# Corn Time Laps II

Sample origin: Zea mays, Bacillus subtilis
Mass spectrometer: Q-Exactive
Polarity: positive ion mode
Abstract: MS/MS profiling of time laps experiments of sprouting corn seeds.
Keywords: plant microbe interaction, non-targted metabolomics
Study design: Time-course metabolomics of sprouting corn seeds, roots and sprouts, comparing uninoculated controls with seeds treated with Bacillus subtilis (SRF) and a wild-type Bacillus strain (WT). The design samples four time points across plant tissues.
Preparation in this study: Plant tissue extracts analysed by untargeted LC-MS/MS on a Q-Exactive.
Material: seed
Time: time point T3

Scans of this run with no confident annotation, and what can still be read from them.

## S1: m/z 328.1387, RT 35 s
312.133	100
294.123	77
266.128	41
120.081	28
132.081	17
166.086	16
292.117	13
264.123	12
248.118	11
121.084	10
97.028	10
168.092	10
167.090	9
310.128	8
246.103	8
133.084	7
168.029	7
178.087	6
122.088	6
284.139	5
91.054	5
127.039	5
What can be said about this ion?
Losses from the precursor: 2 H2O to 292.117, CH2O2 + H2O to 264.123, C6H10O5 to 166.086. Tentative composition C15H22NO7+. Much of the strong signal is not assigned to this ion.

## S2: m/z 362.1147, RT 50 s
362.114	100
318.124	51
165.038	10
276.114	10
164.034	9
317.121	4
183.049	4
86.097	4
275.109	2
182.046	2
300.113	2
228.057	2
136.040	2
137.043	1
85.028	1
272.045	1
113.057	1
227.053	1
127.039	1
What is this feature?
Losses from the precursor: CO2 to 318.124, C3H2O3 to 276.114. Fragments with one fitting formula: 86.097 C5H12N+. No formula scored well. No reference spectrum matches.

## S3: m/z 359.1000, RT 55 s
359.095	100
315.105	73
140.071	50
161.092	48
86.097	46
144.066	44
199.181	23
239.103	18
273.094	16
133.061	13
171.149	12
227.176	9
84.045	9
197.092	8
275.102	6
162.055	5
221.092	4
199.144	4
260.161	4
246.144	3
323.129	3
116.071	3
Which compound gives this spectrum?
Fragments with one fitting formula: 161.092 C6H13N2O3+, 140.071 C7H10NO2+, 86.097 C5H12N+. No formula scored well. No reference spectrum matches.

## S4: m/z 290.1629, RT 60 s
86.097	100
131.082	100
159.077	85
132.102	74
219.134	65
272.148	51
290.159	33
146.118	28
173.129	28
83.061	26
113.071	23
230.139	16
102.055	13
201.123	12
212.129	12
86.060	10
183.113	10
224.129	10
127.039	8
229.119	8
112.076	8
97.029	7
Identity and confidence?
Fragments with one fitting formula: 132.102 C6H14NO2+, 131.082 C5H11N2O2+, 86.097 C5H12N+. No formula scored well. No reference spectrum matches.

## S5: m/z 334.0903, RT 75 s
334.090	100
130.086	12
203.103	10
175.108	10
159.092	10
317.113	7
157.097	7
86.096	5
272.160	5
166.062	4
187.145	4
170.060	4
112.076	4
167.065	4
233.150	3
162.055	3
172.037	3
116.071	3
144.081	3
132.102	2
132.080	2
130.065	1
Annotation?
Losses from the precursor: C6H10O5 to 172.037. Fragments with one fitting formula: 159.092 C10H11N2+, 130.086 C6H12NO2+, 86.096 C5H12N+. No formula scored well. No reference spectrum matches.

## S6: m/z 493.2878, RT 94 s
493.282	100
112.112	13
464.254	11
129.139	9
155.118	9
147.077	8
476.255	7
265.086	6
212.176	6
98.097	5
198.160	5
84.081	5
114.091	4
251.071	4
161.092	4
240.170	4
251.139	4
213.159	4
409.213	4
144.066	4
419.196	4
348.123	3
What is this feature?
Fragments with one fitting formula: 155.118 C8H15N2O+, 129.139 C7H17N2+, 112.112 C7H14N+. No formula scored well. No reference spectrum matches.

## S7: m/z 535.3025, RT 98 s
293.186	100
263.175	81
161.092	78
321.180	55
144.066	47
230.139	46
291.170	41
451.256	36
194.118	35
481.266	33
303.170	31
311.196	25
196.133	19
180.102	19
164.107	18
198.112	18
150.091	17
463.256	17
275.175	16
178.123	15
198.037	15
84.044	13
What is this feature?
Fragments with one fitting formula: 161.092 C6H13N2O3+, 144.066 C6H10NO3+, 84.044 C4H6NO+. Ranked ion formulas (unconfirmed): C28H43N2O8+, score 0.15. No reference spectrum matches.

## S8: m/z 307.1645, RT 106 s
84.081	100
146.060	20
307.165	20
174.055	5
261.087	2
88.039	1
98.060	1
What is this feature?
Tentative composition C16H23N2O4+. (p = 0.53).
Ranked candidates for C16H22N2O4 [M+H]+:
COC(=O)C(Cc1ccc(O)cc1)NC(=O)C1CCCN1C: 0.13
none of these: 0.87

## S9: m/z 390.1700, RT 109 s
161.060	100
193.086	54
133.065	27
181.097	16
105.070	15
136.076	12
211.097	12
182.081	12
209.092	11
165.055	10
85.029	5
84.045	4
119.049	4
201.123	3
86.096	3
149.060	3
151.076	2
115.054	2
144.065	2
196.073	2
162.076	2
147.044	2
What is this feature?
Fragments with one fitting formula: 136.076 C8H10NO+, 105.070 C8H9+. Ranked ion formulas (unconfirmed): C16H28N3O6S+, score 0.10. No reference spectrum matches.

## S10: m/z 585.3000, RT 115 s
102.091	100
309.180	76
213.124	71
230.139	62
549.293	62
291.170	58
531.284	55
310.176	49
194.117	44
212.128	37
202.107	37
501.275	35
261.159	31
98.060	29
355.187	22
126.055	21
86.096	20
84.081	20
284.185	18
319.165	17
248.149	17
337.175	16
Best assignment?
Fragments with one fitting formula: 126.055 C6H8NO2+, 102.091 C5H12NO+, 98.060 C5H8NO+. Ranked ion formulas (unconfirmed): C32H45N2O6S+, score 0.09. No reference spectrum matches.

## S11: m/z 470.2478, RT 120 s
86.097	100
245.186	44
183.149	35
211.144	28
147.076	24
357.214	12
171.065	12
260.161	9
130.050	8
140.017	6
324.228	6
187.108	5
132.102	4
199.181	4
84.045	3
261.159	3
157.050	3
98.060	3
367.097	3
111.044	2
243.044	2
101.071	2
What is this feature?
Fragments with one fitting formula: 147.076 C5H11N2O3+, 130.050 C5H8NO3+, 86.097 C5H12N+. Ranked ion formulas (unconfirmed): C26H36N3O3S+, score 0.26; C20H37N3NaO8+, score 0.09. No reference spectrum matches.

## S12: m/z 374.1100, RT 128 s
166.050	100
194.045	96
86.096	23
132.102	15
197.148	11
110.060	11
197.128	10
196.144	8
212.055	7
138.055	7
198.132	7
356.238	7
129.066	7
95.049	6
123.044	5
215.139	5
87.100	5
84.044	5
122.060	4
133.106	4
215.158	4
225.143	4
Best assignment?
[M+H]+ of C15H19NO10; a weak lead is DIMBOA + O-Hex, COc1ccc2c(c1)OC(OC1OC(CO)C(O)C(O)C1O)C(=O)N2O or something close to it. Class: Organooxygen compounds. (p = 0.70).
Ranked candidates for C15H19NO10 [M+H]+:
DIMBOA + O-Hex, COc1ccc2c(c1)OC(OC1OC(CO)C(O)C(O)C1O)C(=O)N2O: 0.70
COc1ccc2c(c1)ON(O)C(=O)C2OC1OC(CO)C(O)C(O)C1O: 0.06
COc1ccc2c(c1)OC(O)C(=O)N2OC1OC(CO)C(O)C(O)C1O: 0.05
none of these: 0.19

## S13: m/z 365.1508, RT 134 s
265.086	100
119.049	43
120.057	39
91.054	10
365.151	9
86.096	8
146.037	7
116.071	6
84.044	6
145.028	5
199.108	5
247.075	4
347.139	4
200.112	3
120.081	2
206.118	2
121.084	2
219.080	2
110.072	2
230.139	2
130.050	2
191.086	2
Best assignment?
Tentative composition C16H26N2NaO4S+. This ion alone may not settle the call. (p = 0.72)

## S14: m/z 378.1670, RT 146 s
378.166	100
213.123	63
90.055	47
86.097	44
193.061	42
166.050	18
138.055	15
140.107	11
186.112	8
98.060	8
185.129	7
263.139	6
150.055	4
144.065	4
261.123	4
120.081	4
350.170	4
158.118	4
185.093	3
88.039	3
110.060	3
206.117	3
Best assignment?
Tentative composition C18H24N3O6+. (p = 0.69)

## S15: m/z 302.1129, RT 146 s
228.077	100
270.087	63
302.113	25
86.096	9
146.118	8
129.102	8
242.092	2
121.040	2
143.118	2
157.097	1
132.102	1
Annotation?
Losses from the precursor: CH4O to 270.087. Fragments with one fitting formula: 146.118 C7H16NO2+, 86.096 C5H12N+. Ranked ion formulas (unconfirmed): C15H16N3O4+, score 0.88. If right, neutral C15H15N3O4, [M+H]+. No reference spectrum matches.
